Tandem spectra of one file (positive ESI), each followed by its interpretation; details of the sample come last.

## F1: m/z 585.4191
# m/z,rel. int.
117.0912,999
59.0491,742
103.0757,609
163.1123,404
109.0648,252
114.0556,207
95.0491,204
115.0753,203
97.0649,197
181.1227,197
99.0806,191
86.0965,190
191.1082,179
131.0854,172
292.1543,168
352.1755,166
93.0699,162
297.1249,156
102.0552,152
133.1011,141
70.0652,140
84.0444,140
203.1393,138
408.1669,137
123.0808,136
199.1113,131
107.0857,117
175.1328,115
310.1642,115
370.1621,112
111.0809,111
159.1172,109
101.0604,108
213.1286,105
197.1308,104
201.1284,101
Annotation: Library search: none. No formula scored well. By mass alone: 163.1123 C11H15O+, 159.1172 C12H15+, 133.1011 C10H13+, 131.0854 C10H11+, 123.0808 C8H11O+, 117.0912 C6H13O2+, 115.0753 C6H11O2+, 114.0556 C5H8NO2+, 111.0809 C7H11O+, 109.0648 C7H9O+, 107.0857 C8H11+, 103.0757 C5H11O2+, 102.0552 C4H8NO2+, 101.0604 C5H9O2+, 99.0806 C6H11O+, 97.0649 C6H9O+, 95.0491 C6H7O+, 93.0699 C7H9+, 86.0965 C5H12N+, 84.0444 C4H6NO+, 70.0652 C4H8N+, 59.0491 C3H7O+. Commonly read as 86.0965 (leucine or isoleucine immonium), though other structures fit. RT 1004 s.

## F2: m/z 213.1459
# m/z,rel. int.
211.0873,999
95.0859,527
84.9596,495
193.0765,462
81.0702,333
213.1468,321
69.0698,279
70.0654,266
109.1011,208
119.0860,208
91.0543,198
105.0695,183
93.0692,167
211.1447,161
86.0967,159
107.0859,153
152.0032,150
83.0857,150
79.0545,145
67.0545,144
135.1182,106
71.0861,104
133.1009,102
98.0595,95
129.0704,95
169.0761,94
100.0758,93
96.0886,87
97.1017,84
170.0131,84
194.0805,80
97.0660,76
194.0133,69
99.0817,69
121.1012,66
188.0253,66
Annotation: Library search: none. No formula scored well. By mass alone: 71.0861 C5H11+. RT 884 s.

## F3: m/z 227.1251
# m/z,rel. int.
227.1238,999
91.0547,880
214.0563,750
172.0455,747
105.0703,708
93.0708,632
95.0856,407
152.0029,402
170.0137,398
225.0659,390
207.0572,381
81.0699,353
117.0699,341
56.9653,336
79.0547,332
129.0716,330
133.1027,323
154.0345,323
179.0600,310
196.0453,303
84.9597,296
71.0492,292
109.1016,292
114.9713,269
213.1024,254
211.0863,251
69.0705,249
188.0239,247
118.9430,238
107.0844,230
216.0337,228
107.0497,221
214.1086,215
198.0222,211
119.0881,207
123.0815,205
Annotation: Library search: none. No formula scored well. By mass alone: 71.0492 C4H7O+, 69.0705 C5H9+. RT 956 s.

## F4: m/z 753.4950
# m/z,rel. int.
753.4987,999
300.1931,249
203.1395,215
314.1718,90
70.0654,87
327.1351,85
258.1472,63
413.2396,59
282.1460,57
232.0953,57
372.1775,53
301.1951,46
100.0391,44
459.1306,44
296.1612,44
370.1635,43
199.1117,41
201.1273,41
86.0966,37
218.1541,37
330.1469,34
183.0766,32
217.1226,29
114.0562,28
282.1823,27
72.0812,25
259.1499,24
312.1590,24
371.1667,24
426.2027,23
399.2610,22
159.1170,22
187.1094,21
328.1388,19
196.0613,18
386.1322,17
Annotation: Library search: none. No formula scored well. By mass alone: 159.1170 C12H15+, 100.0391 C4H6NO2+, 86.0966 C5H12N+, 72.0812 C4H10N+, 70.0654 C4H8N+. Commonly read as 86.0966 (leucine or isoleucine immonium), 70.0654 (proline immonium), though other structures fit. RT 1066 s.

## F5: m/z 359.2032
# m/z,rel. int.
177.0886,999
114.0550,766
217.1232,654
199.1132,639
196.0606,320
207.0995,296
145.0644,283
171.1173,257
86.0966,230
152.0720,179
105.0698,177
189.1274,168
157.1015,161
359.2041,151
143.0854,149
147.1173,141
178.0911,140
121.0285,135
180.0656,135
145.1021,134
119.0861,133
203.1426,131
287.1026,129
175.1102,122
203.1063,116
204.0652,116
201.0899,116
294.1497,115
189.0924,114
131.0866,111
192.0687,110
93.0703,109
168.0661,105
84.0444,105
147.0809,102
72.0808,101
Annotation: Composition C14H27N6O5+; not identified further. Class: Organonitrogen compounds. A better scan would help confirm this. RT 875 s.
Ranked candidates for C14H28N6O6 [M+H-H2O]+: COCN(CO)c1nc(N(COC)COC)nc(N(COC)COC)n1 0.30; not listed 0.70
Peaks: 359.2041 = C14H27N6O5+ (precursor); 204.0652 = C11H10NO3+; 203.1426 = C12H17N3+•; 201.0899 = C11H11N3O+•; 196.0606 = C9H10NO4+; 180.0656 = C9H10NO3+; 177.0886 = C7H9N6+; 175.1102 = C10H13N3+•; 168.0661 = C8H10NO3+; 147.0809 = C10H11O+; 145.0644 = C10H9O+; 131.0866 = C10H11+; 121.0285 = C7H5O2+; 119.0861 = C9H11+; 114.0550 = C5H8NO2+; 105.0698 = C8H9+; 93.0703 = C7H9+; 86.0966 = C5H12N+; 84.0444 = C4H6NO+; 72.0808 = C4H10N+

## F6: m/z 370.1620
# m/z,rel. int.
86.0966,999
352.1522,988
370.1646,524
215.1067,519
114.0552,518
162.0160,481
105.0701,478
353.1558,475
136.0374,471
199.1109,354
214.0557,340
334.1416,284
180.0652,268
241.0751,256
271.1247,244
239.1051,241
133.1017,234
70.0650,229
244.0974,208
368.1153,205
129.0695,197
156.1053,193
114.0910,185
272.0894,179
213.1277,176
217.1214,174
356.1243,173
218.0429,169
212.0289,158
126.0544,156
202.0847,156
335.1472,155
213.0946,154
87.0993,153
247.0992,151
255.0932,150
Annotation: Tentative composition C19H25NNaO5+. RT 893 s.
Peaks: 370.1646 = C19H25NNaO5+ (precursor); 352.1522 = C19H23NNaO4+ (loss of H2O); 272.0894 = C13H15NNaO4+ (loss of C6H10O); 247.0992 = C17H13NO+•; 244.0974 = C14H14NO3+; 239.1051 = C14H16NaO2+; 218.0429 = C9H9NNaO4+; 215.1067 = C14H15O2+; 213.1277 = C15H17O+; 202.0847 = C10H13NNaO2+; 180.0652 = C9H10NO3+; 162.0160 = C6H5NNaO3+; 136.0374 = C5H7NNaO2+; 133.1017 = C10H13+; 129.0695 = C10H9+; 126.0544 = C6H8NO2+; 114.0910 = C6H12NO+; 114.0552 = C5H8NO2+; 105.0701 = C8H9+; 86.0966 = C5H12N+; 70.0650 = C4H8N+

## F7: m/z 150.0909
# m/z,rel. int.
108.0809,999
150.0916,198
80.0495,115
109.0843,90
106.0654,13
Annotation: [M+H]+ of C9H11NO; best candidate, uncertain: 5-acetyl-2,3-dihydro-1H-pyrrolizine, CC(=O)c1ccc2n1CCC2. RT 859 s.
Ranked candidates for C9H11NO [M+H]+: 5-acetyl-2,3-dihydro-1H-pyrrolizine, CC(=O)c1ccc2n1CCC2 0.51; not listed 0.49
Peaks: 150.0916 = C9H12NO+ (precursor); 108.0809 = C7H10N+ (loss of C2H2O); 80.0495 = C5H6N+ (loss of C4H6O)

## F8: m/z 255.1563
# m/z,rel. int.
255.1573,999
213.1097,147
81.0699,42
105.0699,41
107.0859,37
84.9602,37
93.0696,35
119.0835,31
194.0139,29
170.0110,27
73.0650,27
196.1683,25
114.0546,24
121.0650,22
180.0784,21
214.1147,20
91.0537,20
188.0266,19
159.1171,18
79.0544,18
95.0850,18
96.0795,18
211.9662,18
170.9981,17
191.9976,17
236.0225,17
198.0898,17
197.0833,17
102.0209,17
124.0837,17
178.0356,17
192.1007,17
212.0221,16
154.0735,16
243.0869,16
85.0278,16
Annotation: Tentative composition C12H24NaO4+. RT 799 s.

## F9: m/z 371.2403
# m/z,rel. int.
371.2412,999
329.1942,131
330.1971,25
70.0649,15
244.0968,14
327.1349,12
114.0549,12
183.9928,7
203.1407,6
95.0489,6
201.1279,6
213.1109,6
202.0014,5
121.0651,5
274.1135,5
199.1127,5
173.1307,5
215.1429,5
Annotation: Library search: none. No formula scored well. Mass differences fit C3H6 to 329.1942. By mass alone: 114.0549 C5H8NO2+, 70.0649 C4H8N+. RT 1049 s.

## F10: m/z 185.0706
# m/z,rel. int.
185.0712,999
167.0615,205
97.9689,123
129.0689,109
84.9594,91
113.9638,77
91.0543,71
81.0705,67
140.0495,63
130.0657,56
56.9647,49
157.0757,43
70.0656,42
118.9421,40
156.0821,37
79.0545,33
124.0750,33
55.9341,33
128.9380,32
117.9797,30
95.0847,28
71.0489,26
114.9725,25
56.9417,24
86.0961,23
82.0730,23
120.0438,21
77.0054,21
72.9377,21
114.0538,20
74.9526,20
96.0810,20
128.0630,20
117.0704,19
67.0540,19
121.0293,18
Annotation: C11H9N2O+; most likely C11H8N2O as [M+H]+. No structure assigned. RT 734 s.

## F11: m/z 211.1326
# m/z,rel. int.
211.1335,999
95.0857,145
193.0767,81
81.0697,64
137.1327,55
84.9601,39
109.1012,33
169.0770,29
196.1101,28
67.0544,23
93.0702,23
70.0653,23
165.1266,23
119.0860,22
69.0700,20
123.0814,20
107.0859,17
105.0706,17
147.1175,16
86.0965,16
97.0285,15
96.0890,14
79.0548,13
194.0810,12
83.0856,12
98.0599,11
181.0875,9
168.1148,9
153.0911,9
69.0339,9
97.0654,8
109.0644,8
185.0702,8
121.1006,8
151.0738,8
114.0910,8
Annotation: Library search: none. No formula scored well. Mass differences fit CH2O2 to 165.1266, CH2O2 + H2O to 147.1175, C2H2O3 to 137.1327. By mass alone: 147.1175 C11H15+, 137.1327 C10H17+, 119.0860 C9H11+, 109.1012 C8H13+, 107.0859 C8H11+, 105.0706 C8H9+, 97.0654 C6H9O+, 97.0285 C5H5O2+, 95.0857 C7H11+, 93.0702 C7H9+, 86.0965 C5H12N+, 83.0856 C6H11+, 81.0697 C6H9+, 79.0548 C6H7+, 69.0700 C5H9+, 69.0339 C4H5O+, 67.0544 C5H7+. RT 984 s.

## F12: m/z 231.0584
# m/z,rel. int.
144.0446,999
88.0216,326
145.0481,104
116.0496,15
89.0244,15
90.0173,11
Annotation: [M+H]+ of C12H10N2OS; best candidate, uncertain: 3-(4,5-dihydro-1,3-thiazole-2-carbonyl)-1H-indole, O=C(C1=NCCS1)c1c[nH]c2ccccc12. Class: Indoles and derivatives. RT 988 s.
Ranked candidates for C12H10N2OS [M+H]+: 3-(4,5-dihydro-1,3-thiazole-2-carbonyl)-1H-indole, O=C(C1=NCCS1)c1c[nH]c2ccccc12 0.56; not listed 0.44
Peaks: 144.0446 = C9H6NO+ (loss of C3H5NS); 88.0216 = C3H6NS+

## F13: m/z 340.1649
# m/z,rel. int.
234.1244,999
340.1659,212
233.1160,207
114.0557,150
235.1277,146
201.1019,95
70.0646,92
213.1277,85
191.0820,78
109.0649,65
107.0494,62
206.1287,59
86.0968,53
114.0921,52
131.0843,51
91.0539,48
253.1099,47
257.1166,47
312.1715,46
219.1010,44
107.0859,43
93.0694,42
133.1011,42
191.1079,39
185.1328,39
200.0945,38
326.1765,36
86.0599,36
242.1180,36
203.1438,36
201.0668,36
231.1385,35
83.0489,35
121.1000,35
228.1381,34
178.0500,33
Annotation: Tentative composition C19H22N3O3+. RT 736 s.
Peaks: 340.1659 = C19H22N3O3+ (precursor); 312.1715 = C18H22N3O2+ (loss of CO); 234.1244 = C12H16N3O2+; 233.1160 = C12H15N3O2+•; 213.1277 = C15H17O+; 206.1287 = C11H16N3O+; 201.1019 = C12H13N2O+; 191.0820 = C10H11N2O2+; 133.1011 = C10H13+; 114.0921 = C6H12NO+; 114.0557 = C5H8NO2+; 109.0649 = C7H9O+; 107.0859 = C8H11+; 107.0494 = C7H7O+; 93.0694 = C7H9+; 91.0539 = C7H7+; 86.0968 = C5H12N+; 70.0646 = C4H8N+

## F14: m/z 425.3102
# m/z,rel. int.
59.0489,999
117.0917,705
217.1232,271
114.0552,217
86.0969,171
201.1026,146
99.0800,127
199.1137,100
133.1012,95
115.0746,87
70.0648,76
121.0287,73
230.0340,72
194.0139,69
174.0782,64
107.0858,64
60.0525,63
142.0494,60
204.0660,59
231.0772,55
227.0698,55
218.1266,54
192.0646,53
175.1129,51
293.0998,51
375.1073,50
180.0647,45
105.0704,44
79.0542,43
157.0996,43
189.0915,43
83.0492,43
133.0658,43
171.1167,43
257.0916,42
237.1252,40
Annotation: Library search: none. No formula scored well. By mass alone: 133.1012 C10H13+, 117.0917 C6H13O2+, 114.0552 C5H8NO2+, 107.0858 C8H11+, 86.0969 C5H12N+, 70.0648 C4H8N+, 59.0489 C3H7O+. Commonly read as 86.0969 (leucine or isoleucine immonium), though other structures fit. RT 845 s.

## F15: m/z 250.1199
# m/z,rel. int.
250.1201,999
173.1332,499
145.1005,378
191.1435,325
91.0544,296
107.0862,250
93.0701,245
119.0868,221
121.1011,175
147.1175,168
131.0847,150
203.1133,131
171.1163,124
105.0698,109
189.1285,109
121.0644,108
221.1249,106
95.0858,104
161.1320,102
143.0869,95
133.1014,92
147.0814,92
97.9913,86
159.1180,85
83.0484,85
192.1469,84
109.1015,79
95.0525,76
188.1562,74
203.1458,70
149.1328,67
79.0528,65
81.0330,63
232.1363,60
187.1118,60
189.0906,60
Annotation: C15H17NNaO+; most likely C15H17NO as [M+Na]+. No structure assigned. Another ion of the same compound would help confirm this. RT 1041 s.
Peaks: 250.1201 = C15H17NNaO+ (precursor); 187.1118 = C13H15O+ (loss of C2H2NNa); 173.1332 = C13H17+ (loss of C2NNaO); 171.1163 = C13H15+ (loss of C2H2NNaO); 159.1180 = C12H15+ (loss of C3H2NNaO); 147.1175 = C11H15+; 147.0814 = C10H11O+; 145.1005 = C11H13+; 133.1014 = C10H13+; 121.1011 = C9H13+; 121.0644 = C8H9O+; 109.1015 = C8H13+; 107.0862 = C8H11+; 105.0698 = C8H9+; 95.0858 = C7H11+; 93.0701 = C7H9+; 91.0544 = C7H7+; 83.0484 = C5H7O+; 81.0330 = C5H5O+

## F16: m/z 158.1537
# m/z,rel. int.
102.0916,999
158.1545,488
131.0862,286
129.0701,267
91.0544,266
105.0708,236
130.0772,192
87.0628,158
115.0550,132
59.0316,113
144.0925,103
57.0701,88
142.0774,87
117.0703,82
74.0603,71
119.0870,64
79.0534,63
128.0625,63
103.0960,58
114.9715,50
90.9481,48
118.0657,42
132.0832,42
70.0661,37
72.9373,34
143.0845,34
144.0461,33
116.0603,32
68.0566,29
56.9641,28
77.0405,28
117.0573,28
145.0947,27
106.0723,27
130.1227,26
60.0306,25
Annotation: Composition C9H20NO+; not identified further. Some main peaks are unassigned, so the spectrum may be mixed. RT 1054 s.

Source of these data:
Species: Streptomyces
MS platform: maXis
Preparation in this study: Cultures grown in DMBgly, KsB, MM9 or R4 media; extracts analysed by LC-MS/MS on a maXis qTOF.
Medium: R4
Strain: DH12
Project: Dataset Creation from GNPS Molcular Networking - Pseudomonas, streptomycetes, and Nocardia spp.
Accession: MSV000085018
